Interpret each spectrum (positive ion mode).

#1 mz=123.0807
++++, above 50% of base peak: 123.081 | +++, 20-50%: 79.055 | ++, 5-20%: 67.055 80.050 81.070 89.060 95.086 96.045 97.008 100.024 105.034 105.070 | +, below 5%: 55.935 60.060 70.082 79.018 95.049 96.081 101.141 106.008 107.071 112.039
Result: Ion C8H11O+, likely [M+H]+ of C8H10O; structure open. tR 1.0 min.

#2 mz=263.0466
++++, above 50% of base peak: 159.092 [C10H11N2+] | +++, 20-50%: 86.097 181.074 [C10H10N2Na+ (H2O3S lost)] | ++, 5-20%: 160.095 183.090 [C10H12N2Na+ (SO3 lost)] | +, below 5%: 69.070 71.033 87.044 87.100 88.992 104.053 121.065 122.072 125.060 130.065 [C9H8N+] 137.948 150.059 150.163 156.082 164.107 172.060 176.107 182.077 183.102 184.093 186.038 188.071 209.118 244.053 246.060
Result: Ion C10H12N2NaO3S+, likely [M+Na]+ of C10H12N2O3S; structure open. tR 1.0 min.

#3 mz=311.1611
++++, above 50% of base peak: 311.161 [C15H23N2O5+ precursor] | +++, 20-50%: 70.066 [C4H8N+] 84.081 [C5H10N+] 140.071 [C7H10NO2+] 213.124 [C10H17N2O3+ (C5H6O2 lost)] 222.113 [C12H16NO3+ (C3H7NO2 lost)] | ++, 5-20%: 72.081 [C4H10N+] 86.097 [C5H12N+] 100.878 104.053 116.071 [C5H10NO2+] 123.044 [C7H7O2+] 126.092 [C7H12NO+] 130.086 [C6H12NO2+] 136.076 [C8H10NO+] 165.055 [C9H9O3+] 169.134 [C9H17N2O+] 197.129 [C10H17N2O2+] 207.122 211.109 [C10H15N2O3+] 237.161 [C13H21N2O2+ (C2H2O3 lost)] 294.134 [C15H20NO5+ (NH3 lost)] 294.170 299.266 | +, below 5%: 52.971 61.059
Result: Best ion formula, uncertain: C15H23N2O5+. A better scan would help confirm this. tR 1.0 min.

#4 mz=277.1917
++++, above 50% of base peak: 206.118 [C12H16NO2+ (C4H9N lost)] 277.191 [C16H25N2O2+ precursor] | ++, 5-20%: 107.049 [C7H7O+] 147.044 [C9H7O2+] 149.024 207.121 | +, below 5%: 70.065 84.081 100.076 100.977 107.037 111.044 112.112 [C7H14N+] 118.087 121.065 131.118 145.065 149.060 [C9H9O2+] 161.096 178.123 208.991 219.055 225.112 253.881
Result: Ion C16H25N2O2+, likely [M+H]+ of C16H24N2O2; structure open. tR 1.1 min.
Structure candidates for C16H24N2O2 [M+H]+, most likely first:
- O=C(CCc1ccc(O)cc1)NCCCN1CCCC1 (in silico) (21%)
- other (79%)

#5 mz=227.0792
++++, above 50% of base peak: 116.071 [C5H10NO2+] | +++, 20-50%: 86.097 | ++, 5-20%: 69.070 [C5H9+] 70.066 [C4H8N+] 90.977 105.034 [C7H5O+] 149.060 [C9H9O2+ (C2H3N2Na lost)] 210.053 [C11H9NNaO2+ (NH3 lost)] 227.080 [C11H12N2NaO2+ precursor] | +, below 5%: 55.055 67.055 87.044 [C4H7O2+] 96.006 97.065 98.060 98.081 121.065 123.081 133.032 133.102 138.004 149.096 163.113 167.107 181.098 182.058 196.109 209.129
Result: Tentatively Tryptophan, NC(Cc1c[nH]c2ccccc12)C(=O)O (C11H12N2O2, [M+Na]+). tR 1.0 min.
Structure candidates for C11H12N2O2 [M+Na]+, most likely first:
- Tryptophan, NC(Cc1c[nH]c2ccccc12)C(=O)O (55%)
- other (45%)

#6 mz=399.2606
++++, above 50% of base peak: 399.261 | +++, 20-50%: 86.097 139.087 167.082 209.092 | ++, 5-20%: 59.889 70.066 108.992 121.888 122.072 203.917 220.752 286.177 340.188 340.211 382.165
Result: Mass differences fit C3H9N to 340.188. Formula candidates: C19H35N4O5+ (77% of fragment height). Top candidate: [M+H]+ of C19H34N4O5. Under C19H35N4O5+: main product ions: 340.188 C16H26N3O5+, 286.177 C13H24N3O4+, 209.092 C10H13N2O3+, 167.082 C8H11N2O2+, 139.087 C7H11N2O+, 122.072 C6H8N3+, 86.097 C5H12N+, 70.066 C4H8N+. tR 1.1 min.

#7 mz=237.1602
++++, above 50% of base peak: 237.160 [C13H21N2O2+ precursor] | +++, 20-50%: 142.050 | ++, 5-20%: 84.045 [C4H6NO+] 105.034 [C7H5O+] 114.055 [C5H8NO2+] 120.081 [C8H10N+] 137.108 [C8H13N2+] 163.076 [C10H11O2+ (C3H10N2 lost)] 166.086 [C9H12NO2+ (C4H9N lost)] 192.066 | +, below 5%: 57.034 59.050 [C3H7O+] 68.050 81.034 [C5H5O+] 82.065 [C5H8N+] 89.060 90.977 101.060 [C5H9O2+] 107.049 [C7H7O+] 114.092 135.044 138.111 146.060 148.040 148.076 [C9H10NO+ (C4H11NO lost)] 149.060 [C9H9O2+ (C4H12N2 lost)] 164.071 [C9H10NO2+ (C4H11N lost)] 167.090 170.045 179.070 191.118 192.102 193.069 194.118 213.923 221.129 [C12H17N2O2+ (CH4 lost)]
Result: Composition C13H21N2O2+; not identified further. A better scan would help confirm this. tR 1.0 min.
Structure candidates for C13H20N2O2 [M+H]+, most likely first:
- N-(4-aminobutyl)-3-(2-hydroxyphenyl)propanamide, NCCCCNC(=O)CCc1ccccc1O (11%)
- N-(4-aminobutyl)-3-(4-hydroxyphenyl)propanimidic acid, NCCCCNC(=O)CCc1ccc(O)cc1 (4%)
- NCCCCNC(=O)C(O)Cc1ccccc1 (in silico) (3%)
- other (82%)

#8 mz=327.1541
++++, above 50% of base peak: 214.069 [C7H13NNaO5+] 327.154 [C13H24N2NaO6+ precursor] | +++, 20-50%: 70.066 [C4H8N+] 84.081 [C5H10N+] 126.055 [C6H8NO2+] 170.043 [C5H9NNaO4+] 213.124 [C10H17N2O3+] 283.128 | ++, 5-20%: 61.978 72.081 [C4H10N+] 85.029 [C4H5O2+] 86.097 [C5H12N+] 98.984 108.045 [C6H6NO+] 116.071 [C5H10NO2+] 118.096 122.060 [C7H8NO+] 132.045 [C8H6NO+] 138.055 [C7H8NO2+] 154.084 [C6H13NNaO2+] 165.076 [C6H13O5+] 166.051 [C8H8NO3+] 245.129 251.055 264.873 305.012 | +, below 5%: 55.975
Result: Best ion formula, uncertain: C13H24N2NaO6+. A better scan would help confirm this. tR 1.1 min.

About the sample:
Organism or sample type: Mus musculus
Mass spectrometer: Q Exactive
Study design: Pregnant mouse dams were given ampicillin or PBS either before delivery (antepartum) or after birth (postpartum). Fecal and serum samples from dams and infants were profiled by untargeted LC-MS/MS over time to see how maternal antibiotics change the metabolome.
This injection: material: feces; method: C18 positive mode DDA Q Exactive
Dataset: Maternal Infant Mouse Antibiotics
